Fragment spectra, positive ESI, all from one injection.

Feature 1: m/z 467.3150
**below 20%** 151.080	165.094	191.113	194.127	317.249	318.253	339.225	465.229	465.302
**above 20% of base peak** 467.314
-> Best ion formula, uncertain: C28H44NaO4+. This scan alone may not settle the call. RT 434 s.

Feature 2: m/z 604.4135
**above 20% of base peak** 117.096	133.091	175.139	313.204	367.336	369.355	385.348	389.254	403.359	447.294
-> Best ion formula, uncertain: C28H62NO10S+. This spectrum alone may not be enough to confirm it. RT 518 s.

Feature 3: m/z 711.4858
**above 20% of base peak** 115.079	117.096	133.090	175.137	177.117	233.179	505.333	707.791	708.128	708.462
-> Unassigned. RT 556 s.

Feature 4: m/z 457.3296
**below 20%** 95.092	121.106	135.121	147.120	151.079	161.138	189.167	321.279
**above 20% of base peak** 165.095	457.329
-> Best ion formula, uncertain: C29H45O4+. This scan alone may not settle the call. RT 452 s.

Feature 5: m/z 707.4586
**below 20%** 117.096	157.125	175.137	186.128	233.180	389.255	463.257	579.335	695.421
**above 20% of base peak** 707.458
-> Best ion formula, uncertain: C34H68NaO13+. This scan alone may not settle the call. RT 492 s.

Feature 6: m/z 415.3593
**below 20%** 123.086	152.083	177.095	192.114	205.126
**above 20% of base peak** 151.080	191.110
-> Tentative formulas, best first: C25H51O2S+ (85% of fragment height). RT 521 s.

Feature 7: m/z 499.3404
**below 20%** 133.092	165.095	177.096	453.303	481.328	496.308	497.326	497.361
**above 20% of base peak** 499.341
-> Likely formula C29H48O5 ([M+Na]+, ion C29H48NaO5+). RT 488 s.

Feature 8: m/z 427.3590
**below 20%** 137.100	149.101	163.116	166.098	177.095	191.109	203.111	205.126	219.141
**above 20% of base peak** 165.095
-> Best ion formula, uncertain: C29H47O2+. This scan alone may not settle the call. Some main peaks are unassigned, so the spectrum may be mixed. RT 499 s.

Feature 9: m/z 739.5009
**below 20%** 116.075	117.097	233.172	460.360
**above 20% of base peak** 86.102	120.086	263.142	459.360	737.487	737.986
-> Best ion formula, uncertain: C42H67N4O7+. This scan alone may not settle the call. RT 474 s.

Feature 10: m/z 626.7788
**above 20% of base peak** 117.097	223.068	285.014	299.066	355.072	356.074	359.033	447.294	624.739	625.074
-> Reads as siloxane background ion. RT 544 s.

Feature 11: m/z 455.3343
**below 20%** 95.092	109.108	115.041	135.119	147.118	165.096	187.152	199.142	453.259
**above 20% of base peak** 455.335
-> Best ion formula, uncertain: C24H48NaO6+. RT 440 s.

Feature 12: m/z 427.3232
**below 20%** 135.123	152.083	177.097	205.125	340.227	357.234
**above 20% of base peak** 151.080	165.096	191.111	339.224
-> Best ion formula, uncertain: C28H43O3+. Some main peaks are unassigned, so the spectrum may be mixed. RT 437 s.

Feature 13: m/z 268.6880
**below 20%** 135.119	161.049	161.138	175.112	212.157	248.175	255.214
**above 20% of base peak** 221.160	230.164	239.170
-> No annotation. RT 432 s.

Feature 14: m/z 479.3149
**below 20%** 133.090	149.100	165.093 [C10H13O2+]	179.074	191.112	283.180	327.197	328.202	395.258
**above 20% of base peak** 479.314 [precursor]
-> Likely formula C29H44O4 ([M+Na]+, ion C29H44NaO4+). RT 460 s.
Ranked candidates for C29H44O4 [M+Na]+: CC(C)=CC(O)C(O)C(C)=CCCC(C)=CCCC1(C)CCc2c(C)c(O)c(C)c(C)c2O1 (in silico) 8% | CC(=CCCC(C)=CCCC1(C)CCc2c(C)c(O)c(C)c(C)c2O1)CCC=C(CO)CO 4% | other 88%

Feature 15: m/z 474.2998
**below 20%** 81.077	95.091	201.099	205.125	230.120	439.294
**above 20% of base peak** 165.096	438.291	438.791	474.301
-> Unassigned. RT 427 s.

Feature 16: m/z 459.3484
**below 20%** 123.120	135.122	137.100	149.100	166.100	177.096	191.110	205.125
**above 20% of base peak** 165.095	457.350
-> Composition C29H47O4+; not identified further. This scan alone may not settle the call. Some main peaks are unassigned, so the spectrum may be mixed. RT 487 s.

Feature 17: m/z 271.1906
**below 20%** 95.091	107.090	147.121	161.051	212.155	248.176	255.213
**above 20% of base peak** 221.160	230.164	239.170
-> No confident match or formula. RT 433 s.

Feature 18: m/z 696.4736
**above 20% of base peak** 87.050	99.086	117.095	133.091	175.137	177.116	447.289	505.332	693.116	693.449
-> No confident match or formula. RT 557 s.

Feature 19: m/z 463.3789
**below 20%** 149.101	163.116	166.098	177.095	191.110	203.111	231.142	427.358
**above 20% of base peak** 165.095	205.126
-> Best ion formula, uncertain: C29H51O4+. This ion alone may not settle the call. Some main peaks are unassigned, so the spectrum may be mixed. RT 500 s.

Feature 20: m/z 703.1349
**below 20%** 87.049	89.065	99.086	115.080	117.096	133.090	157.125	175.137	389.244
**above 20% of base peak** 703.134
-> No annotation. RT 568 s.

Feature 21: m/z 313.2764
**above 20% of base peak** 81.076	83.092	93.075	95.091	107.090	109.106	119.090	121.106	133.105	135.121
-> Best ion formula, uncertain: C19H37O3+. Some main peaks are unassigned, so the spectrum may be mixed. RT 463 s.

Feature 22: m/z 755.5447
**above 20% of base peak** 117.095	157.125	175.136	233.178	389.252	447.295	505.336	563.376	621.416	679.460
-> Fragments with one fitting formula: 157.125 C9H17O2+. RT 563 s.

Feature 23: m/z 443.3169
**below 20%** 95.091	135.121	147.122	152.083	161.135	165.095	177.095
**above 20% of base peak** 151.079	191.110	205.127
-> Best ion formula, uncertain: C28H43O4+. This scan alone may not settle the call. Some main peaks are unassigned, so the spectrum may be mixed. RT 473 s.

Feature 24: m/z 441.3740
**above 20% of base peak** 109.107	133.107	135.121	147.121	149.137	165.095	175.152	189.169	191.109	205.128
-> Best ion formula, uncertain: C30H49O2+. Some main peaks are unassigned, so the spectrum may be mixed. RT 459 s.

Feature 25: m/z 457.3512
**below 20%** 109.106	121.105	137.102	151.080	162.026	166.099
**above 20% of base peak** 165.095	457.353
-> Best ion formula, uncertain: C26H49O6+. This scan alone may not settle the call. RT 483 s.

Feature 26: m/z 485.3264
**below 20%** 135.121	205.044	322.277	341.304 [C21H41O3+]	482.333	483.316	483.368
**above 20% of base peak** 187.041 [C11H7O3+]	321.278	485.327 [precursor]
-> Best ion formula, uncertain: C28H46NaO5+. RT 451 s.

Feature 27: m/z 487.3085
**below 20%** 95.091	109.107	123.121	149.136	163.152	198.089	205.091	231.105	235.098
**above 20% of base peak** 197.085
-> Best ion formula, uncertain: C29H43O6+. This scan alone may not settle the call. Some main peaks are unassigned, so the spectrum may be mixed. RT 479 s.

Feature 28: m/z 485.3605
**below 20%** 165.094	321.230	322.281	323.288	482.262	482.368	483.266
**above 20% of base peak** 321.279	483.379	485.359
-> Composition C29H50NaO4+; not identified further. This ion alone may not settle the call. RT 487 s.

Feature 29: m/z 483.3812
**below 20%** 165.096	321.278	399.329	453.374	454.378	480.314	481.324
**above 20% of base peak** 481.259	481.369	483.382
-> Best ion formula, uncertain: C30H52NaO3+. This scan alone may not settle the call. RT 489 s.

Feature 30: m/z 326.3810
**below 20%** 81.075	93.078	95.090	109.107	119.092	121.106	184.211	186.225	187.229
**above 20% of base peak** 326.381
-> Best ion formula, uncertain: C22H48N+. RT 445 s.

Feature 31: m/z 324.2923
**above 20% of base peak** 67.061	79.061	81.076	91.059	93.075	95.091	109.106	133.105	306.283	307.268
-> Losses from the precursor: NH3 to 307.268, H2O to 306.283. RT 438 s.

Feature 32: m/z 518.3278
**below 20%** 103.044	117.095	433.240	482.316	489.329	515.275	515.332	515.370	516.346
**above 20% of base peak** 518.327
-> Best ion formula, uncertain: C26H49NO7P+. This scan alone may not settle the call. RT 427 s.

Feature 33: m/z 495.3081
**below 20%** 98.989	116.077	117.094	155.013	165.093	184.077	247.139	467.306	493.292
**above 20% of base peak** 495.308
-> Best ion formula, uncertain: C26H43N2O7+. This scan alone may not settle the call. RT 430 s.

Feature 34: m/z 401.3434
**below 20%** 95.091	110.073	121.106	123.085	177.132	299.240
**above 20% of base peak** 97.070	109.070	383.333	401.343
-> Likely formula C27H44O2 ([M+H]+, ion C27H45O2+). Some main peaks are unassigned, so the spectrum may be mixed. RT 492 s.

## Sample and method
Organism: Mus musculus
Acquired on: impact
Time: day 3 post-infection
Infection phase: post
Treatment: Trypanosoma cruzi infection (CL+Luc)
Material: feces
Latitude and longitude as deposited: 32.84 N, 117.26 W
Extract: 50% methanol
Method: LC-MS C18 positive ESI, maXis Impact
Health: Chagas disease (infected)
Accession: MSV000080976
